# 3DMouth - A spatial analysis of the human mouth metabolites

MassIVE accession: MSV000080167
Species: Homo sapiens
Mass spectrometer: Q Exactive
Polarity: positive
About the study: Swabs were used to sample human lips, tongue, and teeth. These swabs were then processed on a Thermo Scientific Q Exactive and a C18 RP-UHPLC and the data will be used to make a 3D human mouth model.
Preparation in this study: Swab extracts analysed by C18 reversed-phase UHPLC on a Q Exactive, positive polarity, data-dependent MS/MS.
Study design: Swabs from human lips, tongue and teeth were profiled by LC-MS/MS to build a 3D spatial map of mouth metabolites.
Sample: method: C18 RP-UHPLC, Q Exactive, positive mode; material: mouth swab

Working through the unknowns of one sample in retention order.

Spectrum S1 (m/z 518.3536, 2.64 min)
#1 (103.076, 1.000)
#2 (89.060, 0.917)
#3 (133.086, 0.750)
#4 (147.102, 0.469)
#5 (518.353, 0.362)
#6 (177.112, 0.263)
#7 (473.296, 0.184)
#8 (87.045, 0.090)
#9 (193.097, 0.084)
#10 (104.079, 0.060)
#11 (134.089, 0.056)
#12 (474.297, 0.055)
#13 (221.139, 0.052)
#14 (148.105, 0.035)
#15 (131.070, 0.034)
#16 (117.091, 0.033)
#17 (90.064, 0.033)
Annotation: Neutral losses: C2H7N to 473.296. Fragments with one fitting formula: 89.060 C4H9O2+, 87.045 C4H7O2+. Possible markers: 89.060 (polyethylene glycol unit). Tentative formulas, best first: C30H48NO6+ (score 0.13, explains 88%).

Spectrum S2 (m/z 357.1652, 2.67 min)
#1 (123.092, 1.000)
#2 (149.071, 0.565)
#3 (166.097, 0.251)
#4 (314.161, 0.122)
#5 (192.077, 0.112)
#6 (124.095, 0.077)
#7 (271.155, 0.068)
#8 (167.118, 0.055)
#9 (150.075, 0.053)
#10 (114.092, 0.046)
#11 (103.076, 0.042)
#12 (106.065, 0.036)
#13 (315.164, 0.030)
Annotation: Ion formula probably C17H21N6O3+.
Assigned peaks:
  103.076 = C5H11O2+
  114.092 = C6H12NO+
  123.092 = C7H11N2+
  149.071 = C8H9N2O+
  166.097 = C8H12N3O+
  167.118 = C9H15N2O+
  192.077 = C9H10N3O2+
  314.161 = C16H20N5O2+ loss of HNCO

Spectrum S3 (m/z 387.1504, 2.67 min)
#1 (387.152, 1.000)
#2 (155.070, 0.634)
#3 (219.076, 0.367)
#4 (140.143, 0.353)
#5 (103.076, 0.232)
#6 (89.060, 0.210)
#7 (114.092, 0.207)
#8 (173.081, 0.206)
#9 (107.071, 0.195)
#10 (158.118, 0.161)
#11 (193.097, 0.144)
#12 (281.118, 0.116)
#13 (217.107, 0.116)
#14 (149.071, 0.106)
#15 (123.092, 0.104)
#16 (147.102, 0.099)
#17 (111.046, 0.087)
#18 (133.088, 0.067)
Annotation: Ion formula probably C18H24N2NaO6+. This ion alone may not settle the call.
Assigned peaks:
  89.060 = C4H9O2+
  103.076 = C5H11O2+
  107.071 = C4H11O3+
  111.046 = C6H7O2+
  114.092 = C6H12NO+
  123.092 = C7H11N2+
  133.088 = C6H13O3+
  140.143 = C9H18N+
  147.102 = C7H15O3+
  149.071 = C8H9N2O+
  158.118 = C8H16NO2+
  281.118 = C16H18NaO3+
  387.152 = C18H24N2NaO6+ (precursor)

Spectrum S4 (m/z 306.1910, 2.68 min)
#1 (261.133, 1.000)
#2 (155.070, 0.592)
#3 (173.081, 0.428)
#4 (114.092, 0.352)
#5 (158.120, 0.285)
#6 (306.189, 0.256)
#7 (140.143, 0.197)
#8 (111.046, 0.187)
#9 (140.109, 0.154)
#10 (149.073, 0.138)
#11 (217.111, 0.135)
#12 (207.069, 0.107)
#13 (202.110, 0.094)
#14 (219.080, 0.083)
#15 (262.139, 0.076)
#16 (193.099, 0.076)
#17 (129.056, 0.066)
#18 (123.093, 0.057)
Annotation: Neutral losses: C2H7N to 261.133. Tentative formulas, best first: C14H28NO6+ (score 0.60, explains 76%). Assuming C14H28NO6+: assigned ions: 261.133 C12H21O6+, 202.110 C9H16NO4+, 158.120 C8H16NO2+, 129.056 C6H9O3+, 111.046 C6H7O2+.

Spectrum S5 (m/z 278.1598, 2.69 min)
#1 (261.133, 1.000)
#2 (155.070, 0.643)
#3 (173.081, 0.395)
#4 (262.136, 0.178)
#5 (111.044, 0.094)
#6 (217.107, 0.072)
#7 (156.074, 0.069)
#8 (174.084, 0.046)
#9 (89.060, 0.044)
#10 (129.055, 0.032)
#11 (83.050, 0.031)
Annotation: [M+NH4]+ of C12H20O6; best candidate, uncertain: 1,4,7,10-tetraoxacyclohexadecane-11,16-dione, O=C1CCCCC(=O)OCCOCCOCCO1.
Assigned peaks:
  89.060 = C4H9O2+
  111.044 = C6H7O2+
  217.107 = C10H17O5+ loss of C2H7NO
  261.133 = C12H21O6+ loss of NH3
Possible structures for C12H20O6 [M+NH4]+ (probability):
  1,4,7,10-tetraoxacyclohexadecane-11,16-dione, O=C1CCCCC(=O)OCCOCCOCCO1 0.61
  none of these 0.39

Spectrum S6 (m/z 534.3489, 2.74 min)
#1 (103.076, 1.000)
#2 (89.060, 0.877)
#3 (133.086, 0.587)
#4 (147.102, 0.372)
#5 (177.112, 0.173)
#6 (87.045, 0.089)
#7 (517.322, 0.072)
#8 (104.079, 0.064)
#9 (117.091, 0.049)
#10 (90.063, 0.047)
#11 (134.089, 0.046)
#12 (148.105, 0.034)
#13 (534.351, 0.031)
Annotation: [M+NH4]+ of C23H48O12, probably COCCOCCOCCOCCOCCOCCOCCOCCOCCOCCOCCO.
Assigned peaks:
  87.045 = C4H7O2+
  89.060 = C4H9O2+
  103.076 = C5H11O2+ (piece *CCOCCOC)
  117.091 = C6H13O2+
  133.086 = C6H13O3+
  147.102 = C7H15O3+ (piece *CCOCCOCCOC)
  177.112 = C8H17O4+
  517.322 = C23H49O12+ loss of NH3
  534.351 = C23H52NO12+ (precursor)
Possible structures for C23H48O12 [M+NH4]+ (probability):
  COCCOCCOCCOCCOCCOCCOCCOCCOCCOCCOCCO 0.77
  none of these 0.23

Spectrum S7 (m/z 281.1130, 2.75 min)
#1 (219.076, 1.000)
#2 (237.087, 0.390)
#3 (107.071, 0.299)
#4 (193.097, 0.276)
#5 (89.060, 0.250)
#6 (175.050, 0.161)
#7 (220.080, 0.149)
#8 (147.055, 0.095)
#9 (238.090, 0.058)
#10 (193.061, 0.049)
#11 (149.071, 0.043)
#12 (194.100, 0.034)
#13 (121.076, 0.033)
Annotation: Tentative formulas, best first: C13H17N2O5+ (score 0.56, explains 80%). The first would be C13H16N2O5 as [M+H]+. Assuming C13H17N2O5+: assigned ions: 237.087 C11H13N2O4+, 219.076 C11H11N2O3+, 193.097 C10H13N2O2+, 193.061 C9H9N2O3+, 175.050 C9H7N2O2+, 149.071 C8H9N2O+, 147.055 C8H7N2O+, 107.071 C4H11O3+, 89.060 C4H9O2+.

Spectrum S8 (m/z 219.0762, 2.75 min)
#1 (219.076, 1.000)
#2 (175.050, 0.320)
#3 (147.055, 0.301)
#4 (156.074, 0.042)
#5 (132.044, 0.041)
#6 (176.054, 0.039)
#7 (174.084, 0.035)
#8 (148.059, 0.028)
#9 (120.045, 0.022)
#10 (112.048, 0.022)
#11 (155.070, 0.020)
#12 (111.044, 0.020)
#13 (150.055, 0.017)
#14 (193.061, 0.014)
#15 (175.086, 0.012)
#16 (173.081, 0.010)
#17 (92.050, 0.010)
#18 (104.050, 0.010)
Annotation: Ion C11H11N2O3+, likely [M+H]+ of C11H10N2O3; structure open.
Assigned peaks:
  111.044 = C6H7O2+
  120.045 = C7H6NO+ loss of C4H5NO2
  132.044 = C8H6NO+ loss of C3H5NO2
  147.055 = C8H7N2O+ loss of C3H4O2
  150.055 = C8H8NO2+ loss of C3H3NO
  175.050 = C9H7N2O2+ loss of C2H4O
  193.061 = C9H9N2O3+ loss of C2H2
  219.076 = C11H11N2O3+ (precursor)

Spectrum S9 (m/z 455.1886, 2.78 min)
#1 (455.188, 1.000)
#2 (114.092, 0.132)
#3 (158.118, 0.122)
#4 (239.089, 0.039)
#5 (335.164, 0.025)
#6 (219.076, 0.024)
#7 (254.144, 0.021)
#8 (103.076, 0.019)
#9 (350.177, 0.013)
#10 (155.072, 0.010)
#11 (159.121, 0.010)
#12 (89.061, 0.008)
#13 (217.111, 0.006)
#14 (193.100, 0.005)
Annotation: Ion formula probably C20H32NaO10+. A better scan would help confirm this.

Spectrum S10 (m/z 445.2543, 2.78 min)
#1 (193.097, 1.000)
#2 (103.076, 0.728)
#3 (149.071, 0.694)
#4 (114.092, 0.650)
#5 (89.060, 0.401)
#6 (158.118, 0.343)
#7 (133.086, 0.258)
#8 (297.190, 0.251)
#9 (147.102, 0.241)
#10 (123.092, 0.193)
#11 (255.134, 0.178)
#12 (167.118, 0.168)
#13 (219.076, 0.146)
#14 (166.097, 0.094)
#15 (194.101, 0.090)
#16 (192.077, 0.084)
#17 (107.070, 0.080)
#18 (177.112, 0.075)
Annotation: Fragments with one fitting formula: 89.060 C4H9O2+. Possible markers: 89.060 (polyethylene glycol unit). Tentative formulas, best first: C21H37N2O8+ (score 0.10, explains 97%).

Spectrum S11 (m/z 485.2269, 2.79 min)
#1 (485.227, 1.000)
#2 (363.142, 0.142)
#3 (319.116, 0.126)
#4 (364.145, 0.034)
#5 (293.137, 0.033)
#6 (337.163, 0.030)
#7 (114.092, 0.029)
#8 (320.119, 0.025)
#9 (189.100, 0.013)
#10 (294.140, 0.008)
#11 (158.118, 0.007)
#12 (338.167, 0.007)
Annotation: Ion C25H30N6NaO3+, likely [M+Na]+ of C25H30N6O3; structure open.
Assigned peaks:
  114.092 = C6H12NO+
  158.118 = C8H16NO2+
  485.227 = C25H30N6NaO3+ (precursor)

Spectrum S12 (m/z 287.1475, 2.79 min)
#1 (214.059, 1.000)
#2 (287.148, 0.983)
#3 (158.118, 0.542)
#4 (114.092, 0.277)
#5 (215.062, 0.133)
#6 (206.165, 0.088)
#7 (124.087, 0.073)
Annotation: Ion formula probably C13H20N4NaO2+. This ion alone may not settle the call.
Assigned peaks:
  114.092 = C6H12NO+
  124.087 = C6H10N3+
  158.118 = C8H16NO2+
  206.165 = C12H20N3+ loss of CNNaO2
  214.059 = C9H9N3NaO2+ loss of C4H11N
  287.148 = C13H20N4NaO2+ (precursor)

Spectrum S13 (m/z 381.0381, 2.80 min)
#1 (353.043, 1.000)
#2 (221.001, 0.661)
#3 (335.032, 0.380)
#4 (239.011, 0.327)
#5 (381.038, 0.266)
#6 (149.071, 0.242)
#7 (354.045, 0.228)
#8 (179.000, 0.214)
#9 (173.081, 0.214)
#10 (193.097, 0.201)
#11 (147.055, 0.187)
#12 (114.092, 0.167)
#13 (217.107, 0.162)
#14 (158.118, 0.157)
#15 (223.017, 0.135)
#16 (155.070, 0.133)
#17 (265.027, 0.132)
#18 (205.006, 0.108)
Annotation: Reads as metal adduct ion.

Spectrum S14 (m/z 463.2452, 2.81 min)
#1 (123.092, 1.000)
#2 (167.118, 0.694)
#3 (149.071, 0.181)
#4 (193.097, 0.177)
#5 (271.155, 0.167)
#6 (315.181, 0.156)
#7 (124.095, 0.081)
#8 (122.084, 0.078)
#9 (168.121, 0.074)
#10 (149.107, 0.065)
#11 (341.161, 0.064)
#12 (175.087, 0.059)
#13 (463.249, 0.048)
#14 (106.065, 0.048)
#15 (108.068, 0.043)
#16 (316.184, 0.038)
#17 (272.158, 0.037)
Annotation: Ion C25H31N6O3+, likely [M+H]+ of C25H30N6O3; structure open.
Assigned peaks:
  106.065 = C7H8N+
  123.092 = C7H11N2+
  149.071 = C8H9N2O+
  149.107 = C9H13N2+
  167.118 = C9H15N2O+
  175.087 = C10H11N2O+
  193.097 = C10H13N2O2+
  315.181 = C17H23N4O2+
  341.161 = C18H21N4O3+
  463.249 = C25H31N6O3+ (precursor)

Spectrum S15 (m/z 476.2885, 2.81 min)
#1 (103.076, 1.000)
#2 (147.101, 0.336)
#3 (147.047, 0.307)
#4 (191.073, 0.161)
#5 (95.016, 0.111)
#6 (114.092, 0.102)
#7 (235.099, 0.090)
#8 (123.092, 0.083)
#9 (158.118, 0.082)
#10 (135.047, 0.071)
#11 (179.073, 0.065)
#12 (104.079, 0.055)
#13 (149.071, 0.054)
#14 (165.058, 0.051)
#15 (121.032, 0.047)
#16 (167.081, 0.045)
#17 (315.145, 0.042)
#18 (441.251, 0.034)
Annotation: Ion formula probably C20H46NO9S+.
Assigned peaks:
  95.016 = C2H7O2S+
  103.076 = C5H11O2+
  121.032 = C4H9O2S+
  135.047 = C5H11O2S+
  147.047 = C6H11O2S+
  147.101 = C7H15O3+
  158.118 = C8H16NO2+
  165.058 = C6H13O3S+
  179.073 = C7H15O3S+
  191.073 = C8H15O3S+
  315.145 = C12H27O7S+

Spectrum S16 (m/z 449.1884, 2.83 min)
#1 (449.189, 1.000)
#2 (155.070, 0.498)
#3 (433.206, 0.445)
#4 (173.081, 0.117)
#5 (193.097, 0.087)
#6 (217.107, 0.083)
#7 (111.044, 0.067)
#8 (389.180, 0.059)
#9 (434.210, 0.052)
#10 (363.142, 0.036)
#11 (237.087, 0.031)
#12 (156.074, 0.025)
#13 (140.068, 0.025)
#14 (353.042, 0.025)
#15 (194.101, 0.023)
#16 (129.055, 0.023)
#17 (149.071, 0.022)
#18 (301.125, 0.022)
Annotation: Ion C20H30N2NaO8+, likely [M+Na]+ of C20H30N2O8; structure open. This ion alone may not settle the call.
Assigned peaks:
  111.044 = C6H7O2+
  129.055 = C6H9O3+
  140.068 = C5H11NNaO2+
  301.125 = C12H22NaO7+
  449.189 = C20H30N2NaO8+ (precursor)

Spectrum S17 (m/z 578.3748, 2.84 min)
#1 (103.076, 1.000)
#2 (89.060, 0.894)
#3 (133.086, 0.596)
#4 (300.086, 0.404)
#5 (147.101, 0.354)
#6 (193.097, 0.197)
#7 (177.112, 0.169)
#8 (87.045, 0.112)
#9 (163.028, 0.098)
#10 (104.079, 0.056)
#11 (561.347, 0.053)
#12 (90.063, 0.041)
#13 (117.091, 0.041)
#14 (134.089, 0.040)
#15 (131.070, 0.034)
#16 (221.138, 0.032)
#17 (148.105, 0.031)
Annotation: [M+NH4]+ of C25H52O13; best candidate, uncertain: COCCOCCOCCOCCOCCOCCOCCOCCOCCOCCOCCOCCO.
Assigned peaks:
  87.045 = C4H7O2+
  89.060 = C4H9O2+
  103.076 = C5H11O2+
  117.091 = C6H13O2+
  133.086 = C6H13O3+
  147.101 = C7H15O3+
  177.112 = C8H17O4+
  561.347 = C25H53O13+ loss of NH3
Possible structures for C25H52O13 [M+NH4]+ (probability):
  COCCOCCOCCOCCOCCOCCOCCOCCOCCOCCOCCOCCO 0.70
  none of these 0.30

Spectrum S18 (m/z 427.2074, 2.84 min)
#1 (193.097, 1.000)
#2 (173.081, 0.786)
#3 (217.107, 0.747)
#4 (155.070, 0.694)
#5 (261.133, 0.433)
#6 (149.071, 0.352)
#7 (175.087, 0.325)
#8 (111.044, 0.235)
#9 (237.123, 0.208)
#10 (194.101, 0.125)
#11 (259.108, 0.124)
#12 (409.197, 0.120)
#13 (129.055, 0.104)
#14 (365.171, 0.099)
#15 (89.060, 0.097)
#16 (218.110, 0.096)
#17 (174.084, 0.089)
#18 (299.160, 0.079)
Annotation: Ion C20H31N2O8+, likely [M+H]+ of C20H30N2O8; structure open.
Assigned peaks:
  89.060 = C4H9O2+
  111.044 = C6H7O2+
  129.055 = C6H9O3+
  149.071 = C8H9N2O+
  175.087 = C10H11N2O+
  193.097 = C10H13N2O2+
  217.107 = C10H17O5+
  237.123 = C12H17N2O3+
  261.133 = C12H21O6+
  299.160 = C14H23N2O5+
  365.171 = C18H25N2O6+ loss of C2H6O2
  409.197 = C20H29N2O7+ loss of H2O

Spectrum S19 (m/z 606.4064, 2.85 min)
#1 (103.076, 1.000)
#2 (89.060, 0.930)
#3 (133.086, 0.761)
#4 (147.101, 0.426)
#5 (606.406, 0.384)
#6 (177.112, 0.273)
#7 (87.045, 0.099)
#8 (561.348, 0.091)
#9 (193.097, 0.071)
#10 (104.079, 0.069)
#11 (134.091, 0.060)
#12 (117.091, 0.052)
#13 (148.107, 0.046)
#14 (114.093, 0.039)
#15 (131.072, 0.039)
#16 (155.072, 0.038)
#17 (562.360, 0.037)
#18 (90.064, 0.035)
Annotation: Ion C27H60NO13+, likely [M+NH4]+ of C27H56O13; structure open. Likely class: Organooxygen compounds.
Assigned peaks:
  87.045 = C4H7O2+
  89.060 = C4H9O2+
  103.076 = C5H11O2+
  117.091 = C6H13O2+
  133.086 = C6H13O3+
  147.101 = C7H15O3+
  177.112 = C8H17O4+
  561.348 = C25H53O13+ loss of C2H7N
  606.406 = C27H60NO13+ (precursor)
Possible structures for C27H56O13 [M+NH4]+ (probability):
  CCOCCOCCOCCOCCOCCOCCOCCOCCOCCOCCOCCOCCOC 0.40
  CCCOCCOCCOCCOCCOCCOCCOCCOCCOCCOCCOCCOCCO 0.06
  none of these 0.54

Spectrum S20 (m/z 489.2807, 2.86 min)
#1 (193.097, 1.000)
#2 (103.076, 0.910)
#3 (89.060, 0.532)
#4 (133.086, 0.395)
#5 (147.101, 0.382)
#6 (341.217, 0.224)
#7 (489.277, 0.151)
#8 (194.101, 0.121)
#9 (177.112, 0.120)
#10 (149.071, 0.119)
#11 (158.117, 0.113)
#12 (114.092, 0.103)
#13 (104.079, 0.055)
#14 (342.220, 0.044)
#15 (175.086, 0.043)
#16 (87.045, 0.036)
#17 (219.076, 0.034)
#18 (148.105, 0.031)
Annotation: Ion C23H41N2O9+, likely [M+H]+ of C23H40N2O9; structure open.
Assigned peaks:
  89.060 = C4H9O2+
  103.076 = C5H11O2+
  114.092 = C6H12NO+
  133.086 = C6H13O3+
  147.101 = C7H15O3+
  149.071 = C8H9N2O+
  158.117 = C8H16NO2+
  175.086 = C10H11N2O+
  177.112 = C8H17O4+
  193.097 = C10H13N2O2+
  341.217 = C15H33O8+
  489.277 = C23H41N2O9+ (precursor)

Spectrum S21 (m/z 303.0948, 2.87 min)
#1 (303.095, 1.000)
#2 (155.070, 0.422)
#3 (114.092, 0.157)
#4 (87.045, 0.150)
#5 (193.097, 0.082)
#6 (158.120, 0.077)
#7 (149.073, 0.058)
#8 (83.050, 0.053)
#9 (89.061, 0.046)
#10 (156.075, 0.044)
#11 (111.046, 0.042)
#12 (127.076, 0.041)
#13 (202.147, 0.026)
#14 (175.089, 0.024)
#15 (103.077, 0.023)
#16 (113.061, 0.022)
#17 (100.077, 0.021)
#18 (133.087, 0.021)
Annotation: Fragments with one fitting formula: 89.061 C4H9O2+, 87.045 C4H7O2+.

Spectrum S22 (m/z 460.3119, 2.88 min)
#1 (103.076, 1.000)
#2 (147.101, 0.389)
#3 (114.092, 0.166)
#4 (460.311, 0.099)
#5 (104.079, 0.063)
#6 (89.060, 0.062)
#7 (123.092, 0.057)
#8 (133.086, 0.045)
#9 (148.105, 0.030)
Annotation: [M+NH4]+ of C20H42O10; best candidate, uncertain: COCCOCCOCCOCCOCCOCCOCCOCCOCCOC.
Assigned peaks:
  89.060 = C4H9O2+
  103.076 = C5H11O2+
  133.086 = C6H13O3+
  147.101 = C7H15O3+
  460.311 = C20H46NO10+ (precursor)
Possible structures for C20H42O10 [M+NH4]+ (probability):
  COCCOCCOCCOCCOCCOCCOCCOCCOCCOC 0.64
  none of these 0.36

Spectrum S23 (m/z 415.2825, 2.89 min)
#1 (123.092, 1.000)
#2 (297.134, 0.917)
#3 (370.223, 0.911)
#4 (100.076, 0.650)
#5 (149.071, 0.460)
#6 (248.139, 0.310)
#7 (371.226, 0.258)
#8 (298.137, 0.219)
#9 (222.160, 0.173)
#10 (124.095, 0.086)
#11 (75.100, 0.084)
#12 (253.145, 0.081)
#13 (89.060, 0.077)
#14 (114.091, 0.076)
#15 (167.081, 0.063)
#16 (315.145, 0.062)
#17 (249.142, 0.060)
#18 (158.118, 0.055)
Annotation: Neutral losses: C2H7N to 370.223. Fragments with one fitting formula: 89.060 C4H9O2+.

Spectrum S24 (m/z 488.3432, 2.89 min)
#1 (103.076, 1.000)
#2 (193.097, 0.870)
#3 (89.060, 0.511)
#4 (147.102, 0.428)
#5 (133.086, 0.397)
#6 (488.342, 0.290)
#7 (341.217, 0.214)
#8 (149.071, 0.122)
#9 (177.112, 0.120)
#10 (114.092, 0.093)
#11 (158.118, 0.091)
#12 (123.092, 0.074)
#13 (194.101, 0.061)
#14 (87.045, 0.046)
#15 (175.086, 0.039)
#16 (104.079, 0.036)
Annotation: Ion formula C22H50NO10+; adduct and structure open. Likely class: Organooxygen compounds. A better scan would help confirm this.
Assigned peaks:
  87.045 = C4H7O2+
  89.060 = C4H9O2+
  103.076 = C5H11O2+
  133.086 = C6H13O3+
  147.102 = C7H15O3+
  158.118 = C8H16NO2+
  177.112 = C8H17O4+
  341.217 = C15H33O8+
  488.342 = C22H50NO10+ (precursor)

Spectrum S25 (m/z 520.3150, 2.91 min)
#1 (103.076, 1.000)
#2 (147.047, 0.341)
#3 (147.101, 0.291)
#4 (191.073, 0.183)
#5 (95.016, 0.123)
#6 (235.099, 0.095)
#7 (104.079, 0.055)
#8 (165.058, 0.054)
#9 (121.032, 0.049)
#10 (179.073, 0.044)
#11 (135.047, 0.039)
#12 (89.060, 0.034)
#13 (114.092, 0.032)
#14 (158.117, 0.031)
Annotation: Ion formula probably C22H50NO10S+.
Assigned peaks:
  95.016 = C2H7O2S+
  103.076 = C5H11O2+
  121.032 = C4H9O2S+
  147.047 = C6H11O2S+
  147.101 = C7H15O3+
  165.058 = C6H13O3S+
  179.073 = C7H15O3S+
